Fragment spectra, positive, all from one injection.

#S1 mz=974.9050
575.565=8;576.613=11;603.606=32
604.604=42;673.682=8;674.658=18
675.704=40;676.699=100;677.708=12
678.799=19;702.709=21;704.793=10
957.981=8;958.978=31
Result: Ion formula probably C62H120NO6+. Eluted at 4390 s.

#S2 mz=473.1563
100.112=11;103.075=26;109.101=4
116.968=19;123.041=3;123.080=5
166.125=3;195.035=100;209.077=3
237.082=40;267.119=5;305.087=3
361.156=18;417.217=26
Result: Fragments with one fitting formula: 123.080 C8H11O+, 103.075 C5H11O2+, 100.112 C6H14N+. Eluted at 4377 s.

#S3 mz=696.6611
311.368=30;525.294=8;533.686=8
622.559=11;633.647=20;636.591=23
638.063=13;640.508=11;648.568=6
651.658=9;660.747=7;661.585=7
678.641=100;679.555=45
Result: Reads as inorganic or metal-containing ion. Confidence 0.65. Eluted at 4375 s.

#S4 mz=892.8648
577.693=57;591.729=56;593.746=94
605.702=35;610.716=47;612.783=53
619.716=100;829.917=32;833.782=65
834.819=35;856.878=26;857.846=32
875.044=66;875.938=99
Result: Ion formula probably C57H114NO5+. A better scan would help confirm this. Eluted at 4397 s.

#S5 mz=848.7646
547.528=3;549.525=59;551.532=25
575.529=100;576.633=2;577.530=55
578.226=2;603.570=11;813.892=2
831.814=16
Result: Composition C53H102NO6+; not identified further. A better scan would help confirm this. Eluted at 4379 s.

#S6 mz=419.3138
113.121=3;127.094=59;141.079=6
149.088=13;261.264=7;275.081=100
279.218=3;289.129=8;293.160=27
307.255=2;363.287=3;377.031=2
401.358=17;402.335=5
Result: Composition C26H43O4+; not identified further. A better scan would help confirm this. Some main peaks are unassigned, so the spectrum may be mixed. Eluted at 4354 s.

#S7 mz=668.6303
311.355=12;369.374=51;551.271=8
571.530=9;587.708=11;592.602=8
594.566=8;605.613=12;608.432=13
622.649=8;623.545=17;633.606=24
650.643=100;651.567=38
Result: Ion formula probably C45H82NO2+. A better scan would help confirm this. Eluted at 4377 s.

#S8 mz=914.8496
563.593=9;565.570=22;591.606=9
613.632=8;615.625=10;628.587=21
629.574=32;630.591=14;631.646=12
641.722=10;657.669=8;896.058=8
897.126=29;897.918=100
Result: Ion formula probably C59H112NO5+. A better scan would help confirm this. Eluted at 4341 s.

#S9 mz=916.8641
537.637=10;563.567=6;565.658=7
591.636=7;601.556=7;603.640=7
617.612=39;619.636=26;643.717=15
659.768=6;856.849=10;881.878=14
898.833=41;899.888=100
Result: Ion formula probably C59H114NO5+. Eluted at 4368 s.

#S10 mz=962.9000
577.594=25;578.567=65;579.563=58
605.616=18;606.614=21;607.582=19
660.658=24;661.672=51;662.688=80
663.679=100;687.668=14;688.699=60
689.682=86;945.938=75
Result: Ion formula probably C61H118NO6+. The selected precursor is its M+2 isotope peak. Eluted at 4365 s.

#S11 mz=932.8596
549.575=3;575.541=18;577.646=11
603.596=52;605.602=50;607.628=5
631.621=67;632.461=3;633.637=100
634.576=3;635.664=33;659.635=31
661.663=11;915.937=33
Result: Ion formula probably C59H114NO6+. Eluted at 4343 s.

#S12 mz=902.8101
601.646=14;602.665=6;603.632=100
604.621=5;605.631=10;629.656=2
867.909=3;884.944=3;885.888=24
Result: Ion formula probably C57H108NO6+. Confidence 0.57. Eluted at 4383 s.

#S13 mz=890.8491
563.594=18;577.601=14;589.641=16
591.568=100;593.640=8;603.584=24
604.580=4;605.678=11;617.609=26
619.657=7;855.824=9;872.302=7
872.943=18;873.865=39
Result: Composition C57H112NO5+; not identified further. Eluted at 4357 s.

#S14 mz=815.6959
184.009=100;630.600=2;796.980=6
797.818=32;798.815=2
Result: Ion formula probably C47H96N2O6P+. Some main peaks are unassigned, so the spectrum may be mixed. Eluted at 4358 s.

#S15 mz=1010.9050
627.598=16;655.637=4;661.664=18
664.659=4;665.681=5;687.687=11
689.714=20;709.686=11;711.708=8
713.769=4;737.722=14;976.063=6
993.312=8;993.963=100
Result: Ion formula probably C65H120NO6+. Some main peaks are unassigned, so the spectrum may be mixed. Eluted at 4353 s.

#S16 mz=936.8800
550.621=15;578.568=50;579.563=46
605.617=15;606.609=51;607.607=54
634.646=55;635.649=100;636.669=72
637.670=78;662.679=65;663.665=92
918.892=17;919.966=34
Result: Composition C59H116NO6+; not identified further. The selected precursor is its M+2 isotope peak. Eluted at 4372 s.

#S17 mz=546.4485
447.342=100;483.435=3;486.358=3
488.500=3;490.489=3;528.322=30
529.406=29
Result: Ion formula probably C34H60NO4+. A better scan would help confirm this. Some main peaks are unassigned, so the spectrum may be mixed. Eluted at 4392 s.

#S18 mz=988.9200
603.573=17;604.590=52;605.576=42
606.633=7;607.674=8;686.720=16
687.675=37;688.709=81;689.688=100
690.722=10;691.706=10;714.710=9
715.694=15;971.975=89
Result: Ion formula probably C63H122NO6+. Eluted at 4366 s.

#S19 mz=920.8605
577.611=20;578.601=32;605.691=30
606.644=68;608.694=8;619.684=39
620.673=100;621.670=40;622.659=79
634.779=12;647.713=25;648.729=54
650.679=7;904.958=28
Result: Ion formula probably C58H114NO6+. Eluted at 4349 s.

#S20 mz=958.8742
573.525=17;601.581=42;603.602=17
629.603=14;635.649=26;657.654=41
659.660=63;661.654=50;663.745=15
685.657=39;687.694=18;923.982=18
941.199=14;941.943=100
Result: Ion formula probably C61H116NO6+. Eluted at 4352 s.

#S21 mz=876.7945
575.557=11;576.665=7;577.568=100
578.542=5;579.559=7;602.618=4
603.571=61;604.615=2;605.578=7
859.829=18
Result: Composition C55H106NO6+; not identified further. A better scan would help confirm this. Eluted at 4367 s.

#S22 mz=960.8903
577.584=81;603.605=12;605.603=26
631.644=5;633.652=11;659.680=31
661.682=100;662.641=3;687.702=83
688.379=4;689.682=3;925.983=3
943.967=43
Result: Likely formula C61H114O6 ([M+NH4]+, ion C61H118NO6+). Confidence 0.74. Eluted at 4363 s.
Assigned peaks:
  603.605 = C41H79O2+
  633.652 = C43H85O2+
  661.682 = C45H89O2+
  687.702 = C47H91O2+

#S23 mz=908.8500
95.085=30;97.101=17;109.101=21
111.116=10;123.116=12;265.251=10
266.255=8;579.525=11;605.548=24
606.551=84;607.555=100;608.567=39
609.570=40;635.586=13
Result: Ion formula probably C57H112NO6+. The selected precursor is its M+2 isotope peak. Eluted at 4344 s.

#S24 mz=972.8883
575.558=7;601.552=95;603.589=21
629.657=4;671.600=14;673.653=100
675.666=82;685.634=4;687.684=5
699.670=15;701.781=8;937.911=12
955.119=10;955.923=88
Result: Ion formula probably C62H118NO6+. Eluted at 4359 s.

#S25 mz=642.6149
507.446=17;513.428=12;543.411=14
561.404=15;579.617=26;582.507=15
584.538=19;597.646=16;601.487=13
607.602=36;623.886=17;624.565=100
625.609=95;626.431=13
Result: Composition C43H80NO2+; not identified further. A better scan would help confirm this. Eluted at 4381 s.

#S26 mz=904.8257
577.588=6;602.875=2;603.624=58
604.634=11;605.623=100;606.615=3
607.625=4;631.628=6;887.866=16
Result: Likely formula C57H106O6 ([M+NH4]+, ion C57H110NO6+). Class: Glycerolipids. A better scan would help confirm this. Confidence 0.93. Eluted at 4362 s.
Assigned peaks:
  577.588 = C39H77O2+
  605.623 = C41H81O2+

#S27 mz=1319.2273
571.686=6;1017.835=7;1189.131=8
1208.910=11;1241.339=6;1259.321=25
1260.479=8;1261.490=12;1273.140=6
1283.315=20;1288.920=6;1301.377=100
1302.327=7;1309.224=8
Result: Ion formula probably C90H160NO4+. This ion alone may not settle the call. Eluted at 4364 s.

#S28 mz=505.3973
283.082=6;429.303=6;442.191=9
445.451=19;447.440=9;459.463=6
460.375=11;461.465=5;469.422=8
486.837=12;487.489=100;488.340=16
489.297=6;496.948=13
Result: Ion formula probably C30H53N2O4+. A better scan would help confirm this. Some main peaks are unassigned, so the spectrum may be mixed. Eluted at 4393 s.

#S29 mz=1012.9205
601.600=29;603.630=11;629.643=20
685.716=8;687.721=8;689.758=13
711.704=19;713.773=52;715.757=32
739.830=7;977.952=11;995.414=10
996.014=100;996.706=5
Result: Ion formula probably C65H122NO6+. Eluted at 4374 s.

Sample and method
Organism: Mus musculus
MS platform: LTQ Orbitrap Velos
Run details: treatment: mock infection (PBS); time: 4 days; material: lung; method: lipidomics LC-MS/MS positive mode, LTQ Orbitrap Velos
Study: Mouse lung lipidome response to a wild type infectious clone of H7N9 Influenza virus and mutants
